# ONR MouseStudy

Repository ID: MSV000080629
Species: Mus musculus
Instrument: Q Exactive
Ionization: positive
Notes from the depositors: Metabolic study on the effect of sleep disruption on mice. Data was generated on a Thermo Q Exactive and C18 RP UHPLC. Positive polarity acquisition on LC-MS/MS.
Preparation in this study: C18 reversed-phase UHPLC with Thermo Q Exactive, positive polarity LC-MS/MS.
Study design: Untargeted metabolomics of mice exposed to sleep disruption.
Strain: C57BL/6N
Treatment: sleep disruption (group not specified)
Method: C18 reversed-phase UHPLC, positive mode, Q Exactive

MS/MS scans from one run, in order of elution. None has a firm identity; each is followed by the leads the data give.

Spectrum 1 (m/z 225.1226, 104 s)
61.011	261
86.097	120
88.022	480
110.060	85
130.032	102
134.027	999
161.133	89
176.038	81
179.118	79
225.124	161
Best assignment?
The ion is C11H17N2O3+. This scan alone may not settle the call. Much of the strong signal is not assigned to this ion.

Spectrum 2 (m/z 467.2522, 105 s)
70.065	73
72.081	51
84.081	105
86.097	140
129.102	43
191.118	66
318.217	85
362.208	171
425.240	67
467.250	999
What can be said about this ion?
Best ion formula, uncertain: C22H35N4O7+. (p = 0.72).
Peaks: 70.065 C4H8N+ | 72.081 C4H10N+ | 84.081 C5H10N+ | 86.097 C5H12N+ | 129.102 C6H13N2O+ | 191.118 C11H15N2O+ | 318.217 C18H28N3O2+ (C4H7NO5 lost) | 362.208 C19H28N3O4+ (C3H7NO3 lost) | 425.240 C20H33N4O6+ (C2H2O lost) | 467.250 precursor

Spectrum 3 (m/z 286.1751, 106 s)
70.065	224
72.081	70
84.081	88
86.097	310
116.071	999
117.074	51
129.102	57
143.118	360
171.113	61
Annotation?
[M+H]+ of C13H23N3O4; a weak lead is Ala-Val-Pro, CC(N)C(=O)NC(C(=O)N1CCCC1C(=O)O)C(C)C or something close to it. Likely class: Carboxylic acids and derivatives. (p = 0.50).
Peaks: 70.065 C4H8N+ | 72.081 C4H10N+ | 84.081 C5H10N+ | 86.097 C5H12N+ | 116.071 C5H10NO2+ (C8H14N2O2 lost) | 129.102 C6H13N2O+ (C7H11NO3 lost) | 143.118 C7H15N2O+ (C6H9NO3 lost) | 171.113 C8H15N2O2+ (C5H9NO2 lost)
Chance of each structure for C13H23N3O4 [M+H]+: Ala-Val-Pro, CC(N)C(=O)NC(C(=O)N1CCCC1C(=O)O)C(C)C: 50% | Val-Ala-Pro, CC(NC(=O)C(N)C(C)C)C(=O)N1CCCC1C(=O)O: 4% | CC(C)CC(N)C(=O)NCC(=O)N1CCCC1C(=O)O: 4% | not listed: 42%

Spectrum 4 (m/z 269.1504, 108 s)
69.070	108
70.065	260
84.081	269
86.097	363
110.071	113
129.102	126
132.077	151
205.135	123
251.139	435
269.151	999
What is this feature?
Mass differences fit H2O to 251.139, CH2O2 + H2O to 205.135. Formula candidates: C13H21N2O4+ (score 0.53, explains 78%). If right, neutral C13H20N2O4, [M+H]+. Under C13H21N2O4+: fragments: 251.139 C13H19N2O3+, 205.135 C12H17N2O+, 129.102 C6H13N2O+, 86.097 C5H12N+, 84.081 C5H10N+, 70.065 C4H8N+, 69.070 C5H9+. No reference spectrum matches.

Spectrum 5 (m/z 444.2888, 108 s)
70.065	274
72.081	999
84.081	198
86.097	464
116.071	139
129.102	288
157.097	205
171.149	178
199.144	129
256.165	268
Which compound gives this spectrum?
By mass alone: 116.071 C5H10NO2+, 86.097 C5H12N+, 84.081 C5H10N+, 72.081 C4H10N+, 70.065 C4H8N+. Possible markers: 86.097 (leucine or isoleucine immonium), 84.081 (lysine or pipecolate immonium), 70.065 (proline immonium). Formula candidates: C22H42N3O4S+ (score 0.17, explains 95%). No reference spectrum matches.

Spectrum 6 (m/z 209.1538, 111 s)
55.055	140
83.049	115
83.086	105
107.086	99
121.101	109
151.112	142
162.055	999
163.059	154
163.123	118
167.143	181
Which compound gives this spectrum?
Likely formula C13H20O2 ([M+H]+, ion C13H21O2+).

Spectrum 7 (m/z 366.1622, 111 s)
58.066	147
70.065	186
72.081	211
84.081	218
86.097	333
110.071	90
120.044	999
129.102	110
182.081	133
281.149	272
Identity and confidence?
Best ion formula, uncertain: C17H24N3O6+. (p = 0.51).
Peaks: 58.066 C3H8N+ | 70.065 C4H8N+ | 72.081 C4H10N+ | 84.081 C5H10N+ | 86.097 C5H12N+ | 110.071 C5H8N3+ | 120.044 C7H6NO+ | 129.102 C6H13N2O+ | 182.081 C9H12NO3+ (C8H12N2O3 lost) | 281.149 C14H21N2O4+ (C3H3NO2 lost)

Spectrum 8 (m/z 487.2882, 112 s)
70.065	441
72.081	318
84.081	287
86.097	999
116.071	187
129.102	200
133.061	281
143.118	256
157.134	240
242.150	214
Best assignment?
Likely formula C21H38N6O7 ([M+H]+, ion C21H39N6O7+). This scan alone may not settle the call. (p = 0.92).
Peaks: 70.065 C4H8N+ | 72.081 C4H10N+ | 84.081 C5H10N+ | 86.097 C5H12N+ | 116.071 C5H10NO2+ | 129.102 C6H13N2O+ | 133.061 C4H9N2O3+ | 143.118 C7H15N2O+ | 157.134 C8H17N2O+ | 242.150 C11H20N3O3+

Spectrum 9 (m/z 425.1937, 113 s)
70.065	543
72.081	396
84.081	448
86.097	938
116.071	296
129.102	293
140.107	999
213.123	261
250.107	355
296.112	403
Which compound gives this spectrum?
Best ion formula, uncertain: C20H29N2O8+. This scan alone may not settle the call. (p = 0.76).
Peaks: 70.065 C4H8N+ | 72.081 C4H10N+ | 84.081 C5H10N+ | 86.097 C5H12N+ | 116.071 C5H10NO2+ | 129.102 C6H13N2O+ | 140.107 C8H14NO+ | 213.123 C10H17N2O3+ | 250.107 C13H16NO4+ (C7H13NO4 lost) | 296.112 C14H18NO6+ (C6H11NO2 lost)
Chance of each structure for C20H28N2O8 [M+H]+: O=C(CNC(Cc1ccccc1)C(=O)N1CCCC1C(=O)O)C(O)C(O)C(O)CO (in silico): 8% | O=C(O)C1CCCN1C(=O)C(Cc1ccccc1)NCC1(O)OC(CO)C(O)C1O (in silico): 3% | not listed: 89%

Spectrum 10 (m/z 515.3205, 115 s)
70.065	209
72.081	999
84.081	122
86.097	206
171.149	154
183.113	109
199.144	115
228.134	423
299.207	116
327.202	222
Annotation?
Likely formula C23H42N6O7 ([M+H]+, ion C23H43N6O7+). This scan alone may not settle the call. (p = 0.70).
Peaks: 70.065 C4H8N+ | 72.081 C4H10N+ | 84.081 C5H10N+ | 86.097 C5H12N+ | 171.149 C9H19N2O+ | 183.113 C9H15N2O2+ | 199.144 C10H19N2O2+ | 228.134 C10H18N3O3+ | 299.207 C14H27N4O3+ | 327.202 C15H27N4O4+ (C8H16N2O3 lost)

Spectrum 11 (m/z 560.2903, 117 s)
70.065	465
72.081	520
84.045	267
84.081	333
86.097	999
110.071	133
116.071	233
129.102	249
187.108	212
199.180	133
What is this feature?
Likely formula C24H41N5O10 ([M+H]+, ion C24H42N5O10+). Likely class: Polypeptides. This scan alone may not settle the call. (p = 0.89).
Peaks: 70.065 C4H8N+ | 72.081 C4H10N+ | 84.045 C4H6NO+ | 84.081 C5H10N+ | 86.097 C5H12N+ | 110.071 C5H8N3+ | 116.071 C5H10NO2+ | 129.102 C6H13N2O+ | 187.108 C8H15N2O3+ | 199.180 C11H23N2O+

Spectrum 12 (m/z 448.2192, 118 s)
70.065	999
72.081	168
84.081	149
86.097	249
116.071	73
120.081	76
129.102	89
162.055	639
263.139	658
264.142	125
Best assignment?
Best ion formula, uncertain: C21H30N5O6+. (p = 0.56).
Peaks: 70.065 C4H8N+ | 72.081 C4H10N+ | 84.081 C5H10N+ | 86.097 C5H12N+ | 116.071 C5H10NO2+ | 120.081 C8H10N+ | 129.102 C6H13N2O+ | 162.055 C9H8NO2+ | 263.139 C14H19N2O3+ (C7H11N3O3 lost)

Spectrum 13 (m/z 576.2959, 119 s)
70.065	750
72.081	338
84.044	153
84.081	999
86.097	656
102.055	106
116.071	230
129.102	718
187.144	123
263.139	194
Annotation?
By mass alone: 116.071 C5H10NO2+, 102.055 C4H8NO2+, 86.097 C5H12N+, 84.081 C5H10N+, 84.044 C4H6NO+, 72.081 C4H10N+, 70.065 C4H8N+. Possible markers: 86.097 (leucine or isoleucine immonium), 84.081 (lysine or pipecolate immonium), 84.044 (glutamate or glutamine fragment). Formula: undetermined. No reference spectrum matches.

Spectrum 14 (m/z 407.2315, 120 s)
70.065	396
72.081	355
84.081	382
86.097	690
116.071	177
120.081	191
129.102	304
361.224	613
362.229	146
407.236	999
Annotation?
By mass alone: 120.081 C8H10N+, 116.071 C5H10NO2+, 86.097 C5H12N+, 84.081 C5H10N+, 72.081 C4H10N+, 70.065 C4H8N+. Possible markers: 120.081 (phenylalanine immonium), 86.097 (leucine or isoleucine immonium), 84.081 (lysine or pipecolate immonium). Formula: undetermined. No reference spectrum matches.

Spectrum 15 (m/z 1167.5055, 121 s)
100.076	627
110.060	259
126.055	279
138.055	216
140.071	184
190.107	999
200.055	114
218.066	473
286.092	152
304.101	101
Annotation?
Formula: undetermined. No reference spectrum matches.
